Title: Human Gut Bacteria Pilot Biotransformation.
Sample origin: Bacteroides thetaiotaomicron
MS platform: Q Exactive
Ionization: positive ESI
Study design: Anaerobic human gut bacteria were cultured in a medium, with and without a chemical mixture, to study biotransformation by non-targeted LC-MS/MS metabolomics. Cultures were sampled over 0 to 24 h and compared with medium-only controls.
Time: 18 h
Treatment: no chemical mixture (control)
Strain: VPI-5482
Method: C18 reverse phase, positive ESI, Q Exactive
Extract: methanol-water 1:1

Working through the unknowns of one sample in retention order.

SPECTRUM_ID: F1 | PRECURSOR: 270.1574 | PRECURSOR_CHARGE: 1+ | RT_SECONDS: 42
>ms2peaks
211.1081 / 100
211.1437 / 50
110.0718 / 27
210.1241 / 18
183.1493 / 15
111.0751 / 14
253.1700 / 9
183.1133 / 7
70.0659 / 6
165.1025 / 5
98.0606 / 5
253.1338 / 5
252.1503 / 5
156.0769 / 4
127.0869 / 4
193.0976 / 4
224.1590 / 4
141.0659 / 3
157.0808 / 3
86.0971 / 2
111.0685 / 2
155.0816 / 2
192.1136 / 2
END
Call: Tentative formulas, best first: C11H20N5O3+ (77% of fragment height). Top candidate: [M+H]+ of C11H19N5O3. If C11H20N5O3+: fragment formulas: 211.1081 C10H15N2O3+, 210.1241 C10H16N3O2+, 183.1493 C10H19N2O+, 183.1133 C9H15N2O2+, 165.1025 C9H13N2O+, 156.0769 C6H10N3O2+, 110.0718 C5H8N3+, 98.0606 C5H8NO+, 70.0659 C4H8N+.

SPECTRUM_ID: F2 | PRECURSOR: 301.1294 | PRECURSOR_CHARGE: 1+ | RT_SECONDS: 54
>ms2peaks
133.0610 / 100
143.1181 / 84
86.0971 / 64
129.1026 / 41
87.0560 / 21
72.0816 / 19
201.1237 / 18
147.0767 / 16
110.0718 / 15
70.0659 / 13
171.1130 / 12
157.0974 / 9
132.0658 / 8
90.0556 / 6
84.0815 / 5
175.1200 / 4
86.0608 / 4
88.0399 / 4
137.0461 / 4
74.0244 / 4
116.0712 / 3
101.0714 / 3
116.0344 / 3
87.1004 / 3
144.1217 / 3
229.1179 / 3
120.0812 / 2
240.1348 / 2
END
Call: Fragments with one fitting formula: 157.0974 C7H13N2O2+, 147.0767 C5H11N2O3+, 143.1181 C7H15N2O+, 132.0658 C5H10NO3+, 129.1026 C6H13N2O+, 110.0718 C5H8N3+, 90.0556 C3H8NO2+, 87.0560 C3H7N2O+, 86.0971 C5H12N+, 72.0816 C4H10N+, 70.0659 C4H8N+. Commonly read as 86.0971 (leucine or isoleucine immonium), though other structures fit. Tentative formulas, best first: C15H17N4O3+ (100% of fragment height).

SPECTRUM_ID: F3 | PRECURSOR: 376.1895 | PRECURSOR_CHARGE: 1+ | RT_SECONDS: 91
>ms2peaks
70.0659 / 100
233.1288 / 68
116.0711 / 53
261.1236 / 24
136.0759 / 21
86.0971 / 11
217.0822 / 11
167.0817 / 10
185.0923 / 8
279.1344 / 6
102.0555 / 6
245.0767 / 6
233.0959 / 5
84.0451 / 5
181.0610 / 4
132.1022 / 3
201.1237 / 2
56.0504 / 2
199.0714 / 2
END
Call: Tentatively Pro-Tyr-Pro, O=C(NC(Cc1ccc(O)cc1)C(=O)N1CCCC1C(=O)O)C1CCCN1 or a related isomer (C19H25N3O5, [M+H]+).
Ranked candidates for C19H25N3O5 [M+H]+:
  Pro-Tyr-Pro, O=C(NC(Cc1ccc(O)cc1)C(=O)N1CCCC1C(=O)O)C1CCCN1 0.67
  not listed 0.33
Peaks:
  279.1344: C14H19N2O4+
  261.1236: C14H17N2O3+
  233.1288: C13H17N2O2+
  233.0959: C17H13O+
  217.0822: C8H13N2O5+
  185.0923: C8H13N2O3+
  167.0817: C8H11N2O2+
  136.0759: C8H10NO+
  116.0711: C5H10NO2+
  102.0555: C4H8NO2+
  86.0971: C5H12N+
  84.0451: C4H6NO+
  70.0659: C4H8N+

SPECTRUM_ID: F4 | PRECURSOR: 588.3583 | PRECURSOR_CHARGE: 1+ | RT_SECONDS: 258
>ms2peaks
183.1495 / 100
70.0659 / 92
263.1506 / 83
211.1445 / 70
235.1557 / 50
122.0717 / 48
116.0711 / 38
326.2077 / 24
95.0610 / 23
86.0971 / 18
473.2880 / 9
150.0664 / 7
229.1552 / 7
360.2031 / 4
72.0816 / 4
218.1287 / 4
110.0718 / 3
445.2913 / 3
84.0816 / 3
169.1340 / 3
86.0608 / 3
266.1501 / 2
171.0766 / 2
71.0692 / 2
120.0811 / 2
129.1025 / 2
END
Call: Fragments with one fitting formula: 122.0717 C6H8N3+, 116.0711 C5H10NO2+, 95.0610 C5H7N2+, 86.0971 C5H12N+, 70.0659 C4H8N+. Commonly read as 86.0971 (leucine or isoleucine immonium), 70.0659 (proline immonium), though other structures fit. Tentative formulas, best first: C31H50N5O4S+ (100% of fragment height).

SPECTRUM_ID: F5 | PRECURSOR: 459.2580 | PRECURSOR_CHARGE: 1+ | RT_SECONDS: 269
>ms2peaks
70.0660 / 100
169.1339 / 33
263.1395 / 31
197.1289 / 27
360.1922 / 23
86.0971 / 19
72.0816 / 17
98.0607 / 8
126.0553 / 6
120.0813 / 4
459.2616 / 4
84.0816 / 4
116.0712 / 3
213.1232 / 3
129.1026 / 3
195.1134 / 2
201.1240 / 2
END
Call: Fragments with one fitting formula: 169.1339 C9H17N2O+, 126.0553 C6H8NO2+, 98.0607 C5H8NO+, 86.0971 C5H12N+, 72.0816 C4H10N+, 70.0660 C4H8N+. Commonly read as 86.0971 (leucine or isoleucine immonium), 70.0660 (proline immonium), though other structures fit.

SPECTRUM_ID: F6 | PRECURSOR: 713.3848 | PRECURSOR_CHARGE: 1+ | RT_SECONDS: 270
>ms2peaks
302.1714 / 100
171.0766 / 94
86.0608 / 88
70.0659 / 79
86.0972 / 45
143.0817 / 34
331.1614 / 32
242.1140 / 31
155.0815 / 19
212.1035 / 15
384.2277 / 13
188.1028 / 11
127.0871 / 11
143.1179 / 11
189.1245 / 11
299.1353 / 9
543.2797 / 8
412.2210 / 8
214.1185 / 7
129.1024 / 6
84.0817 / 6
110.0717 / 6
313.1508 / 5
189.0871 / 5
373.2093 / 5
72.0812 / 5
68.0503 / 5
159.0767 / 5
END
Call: Fragments with one fitting formula: 171.0766 C7H11N2O3+, 143.0817 C6H11N2O2+, 129.1024 C6H13N2O+, 127.0871 C6H11N2O+, 110.0717 C5H8N3+, 86.0972 C5H12N+, 86.0608 C4H8NO+, 70.0659 C4H8N+. Commonly read as 86.0972 (leucine or isoleucine immonium), 70.0659 (proline immonium), though other structures fit.

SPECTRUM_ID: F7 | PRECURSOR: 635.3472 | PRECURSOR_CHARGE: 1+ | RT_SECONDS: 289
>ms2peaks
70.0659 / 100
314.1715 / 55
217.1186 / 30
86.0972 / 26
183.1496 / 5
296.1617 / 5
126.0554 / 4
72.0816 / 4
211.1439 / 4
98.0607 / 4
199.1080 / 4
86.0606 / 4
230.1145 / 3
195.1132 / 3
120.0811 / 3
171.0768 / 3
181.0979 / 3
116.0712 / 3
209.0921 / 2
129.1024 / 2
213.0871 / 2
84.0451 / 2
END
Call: Fragments with one fitting formula: 86.0972 C5H12N+, 70.0659 C4H8N+. Commonly read as 86.0972 (leucine or isoleucine immonium), 70.0659 (proline immonium), though other structures fit.

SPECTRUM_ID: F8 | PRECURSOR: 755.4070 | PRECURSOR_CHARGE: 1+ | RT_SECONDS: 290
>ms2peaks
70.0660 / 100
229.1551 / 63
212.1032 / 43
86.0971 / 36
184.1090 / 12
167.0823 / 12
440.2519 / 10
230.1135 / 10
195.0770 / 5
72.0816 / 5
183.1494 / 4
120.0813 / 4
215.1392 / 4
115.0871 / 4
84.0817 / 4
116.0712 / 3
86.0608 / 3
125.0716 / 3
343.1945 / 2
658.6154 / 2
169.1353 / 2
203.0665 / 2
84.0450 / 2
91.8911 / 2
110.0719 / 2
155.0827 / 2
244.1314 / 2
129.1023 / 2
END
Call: Fragments with one fitting formula: 167.0823 C8H11N2O2+, 86.0971 C5H12N+, 70.0660 C4H8N+. Commonly read as 86.0971 (leucine or isoleucine immonium), 70.0660 (proline immonium), though other structures fit.

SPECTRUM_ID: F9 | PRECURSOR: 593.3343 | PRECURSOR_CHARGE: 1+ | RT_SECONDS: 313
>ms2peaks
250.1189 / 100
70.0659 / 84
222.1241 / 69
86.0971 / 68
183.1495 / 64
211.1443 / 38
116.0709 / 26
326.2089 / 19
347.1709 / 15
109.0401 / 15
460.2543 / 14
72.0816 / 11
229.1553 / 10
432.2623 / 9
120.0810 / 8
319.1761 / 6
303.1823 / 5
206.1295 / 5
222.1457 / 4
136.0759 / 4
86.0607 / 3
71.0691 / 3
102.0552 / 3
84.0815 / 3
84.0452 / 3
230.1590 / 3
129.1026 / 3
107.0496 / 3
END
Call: Fragments with one fitting formula: 120.0810 C8H10N+, 116.0709 C5H10NO2+, 109.0401 C5H5N2O+, 86.0971 C5H12N+, 72.0816 C4H10N+, 70.0659 C4H8N+. Commonly read as 86.0971 (leucine or isoleucine immonium), 70.0659 (proline immonium), though other structures fit. Tentative formulas, best first: C33H45N4O6+ (96% of fragment height).

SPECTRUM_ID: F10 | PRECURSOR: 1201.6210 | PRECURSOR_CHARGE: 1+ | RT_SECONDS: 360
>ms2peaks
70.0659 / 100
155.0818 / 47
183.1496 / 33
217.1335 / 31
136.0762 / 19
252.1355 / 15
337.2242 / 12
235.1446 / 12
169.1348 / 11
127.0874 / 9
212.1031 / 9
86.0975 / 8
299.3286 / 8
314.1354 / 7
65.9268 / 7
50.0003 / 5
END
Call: Tentatively CCC(C)C(NC(=O)C1CCCN1C(=O)CNC(=O)C1CCCN1C(=O)C(Cc1ccccc1)NC(=O)C1CCCN1C(=O)C(N)Cc1ccc(O)cc1)C(=O)N1CCCC1C(=O)NC(CC(N)=O)C(=O)NC(CO)C(=O)NC(CC(C)C)C(=O)O or a related isomer (C59H84N12O15, [M+H]+).
Peaks:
  314.1354: C13H20N3O6+
  252.1355: C12H18N3O3+
  235.1446: C13H19N2O2+
  217.1335: C13H17N2O+
  212.1031: C9H14N3O3+
  183.1496: C10H19N2O+
  169.1348: C9H17N2O+
  155.0818: C7H11N2O2+
  136.0762: C8H10NO+
  127.0874: C6H11N2O+
  86.0975: C5H12N+
  70.0659: C4H8N+

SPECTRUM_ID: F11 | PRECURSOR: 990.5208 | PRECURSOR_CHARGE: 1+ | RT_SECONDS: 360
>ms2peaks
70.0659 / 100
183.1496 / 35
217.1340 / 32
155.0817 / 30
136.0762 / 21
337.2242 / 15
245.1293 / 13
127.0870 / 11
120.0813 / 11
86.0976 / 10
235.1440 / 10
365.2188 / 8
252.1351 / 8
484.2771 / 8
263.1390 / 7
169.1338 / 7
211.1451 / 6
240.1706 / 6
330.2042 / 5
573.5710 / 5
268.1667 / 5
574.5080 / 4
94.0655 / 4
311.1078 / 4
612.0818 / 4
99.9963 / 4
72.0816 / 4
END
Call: Fragments with one fitting formula: 169.1338 C9H17N2O+, 155.0817 C7H11N2O2+, 136.0762 C8H10NO+, 127.0870 C6H11N2O+, 120.0813 C8H10N+, 70.0659 C4H8N+. Commonly read as 136.0762 (tyrosine immonium), 70.0659 (proline immonium), though other structures fit.

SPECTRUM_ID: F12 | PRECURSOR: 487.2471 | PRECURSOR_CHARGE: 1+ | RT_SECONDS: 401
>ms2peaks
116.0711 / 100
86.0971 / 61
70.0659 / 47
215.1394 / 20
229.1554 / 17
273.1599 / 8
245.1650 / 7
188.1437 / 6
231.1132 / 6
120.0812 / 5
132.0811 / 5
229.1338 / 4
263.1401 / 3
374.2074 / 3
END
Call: Fragments with one fitting formula: 132.0811 C9H10N+, 120.0812 C8H10N+, 116.0711 C5H10NO2+, 86.0971 C5H12N+, 70.0659 C4H8N+. Commonly read as 86.0971 (leucine or isoleucine immonium), 70.0659 (proline immonium), though other structures fit.

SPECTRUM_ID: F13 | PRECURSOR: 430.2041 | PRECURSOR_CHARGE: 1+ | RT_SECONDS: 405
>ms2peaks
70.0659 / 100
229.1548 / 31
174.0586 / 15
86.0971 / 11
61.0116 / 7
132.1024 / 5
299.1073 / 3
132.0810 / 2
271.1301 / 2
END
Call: Fragments with one fitting formula: 86.0971 C5H12N+, 70.0659 C4H8N+. Commonly read as 70.0659 (proline immonium), though other structures fit.

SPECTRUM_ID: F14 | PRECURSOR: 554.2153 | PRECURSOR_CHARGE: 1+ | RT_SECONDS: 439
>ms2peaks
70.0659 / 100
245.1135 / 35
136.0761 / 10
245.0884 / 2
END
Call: Fragments with one fitting formula: 136.0761 C8H10NO+, 70.0659 C4H8N+. Commonly read as 70.0659 (proline immonium), though other structures fit.

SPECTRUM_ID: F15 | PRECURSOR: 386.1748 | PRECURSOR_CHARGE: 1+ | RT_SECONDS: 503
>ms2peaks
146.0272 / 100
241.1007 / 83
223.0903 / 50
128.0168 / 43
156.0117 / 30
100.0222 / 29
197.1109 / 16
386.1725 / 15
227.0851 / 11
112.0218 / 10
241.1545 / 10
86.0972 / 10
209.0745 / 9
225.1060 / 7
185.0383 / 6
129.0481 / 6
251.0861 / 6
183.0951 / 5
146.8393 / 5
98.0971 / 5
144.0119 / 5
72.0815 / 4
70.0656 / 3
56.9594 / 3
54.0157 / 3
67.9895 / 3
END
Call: Tentative formulas, best first: C17H28N3O5S+ (97% of fragment height). Top candidate: [M+H]+ of C17H27N3O5S. If C17H28N3O5S+: peaks explained: 251.0861 C12H15N2O2S+, 241.1545 C12H21N2O3+, 241.1007 C11H17N2O2S+, 227.0851 C10H15N2O2S+, 225.1060 C11H17N2OS+, 223.0903 C11H15N2OS+, 209.0745 C10H13N2OS+, 197.1109 C10H17N2S+, 183.0951 C9H15N2S+, 156.0117 C6H6NO2S+, 146.0272 C5H8NO2S+, 144.0119 C5H6NO2S+, 129.0481 C5H9N2S+, 128.0168 C5H6NOS+, 112.0218 C5H6NS+, 100.0222 C4H6NS+, 98.0971 C6H12N+, 86.0972 C5H12N+, 72.0815 C4H10N+.
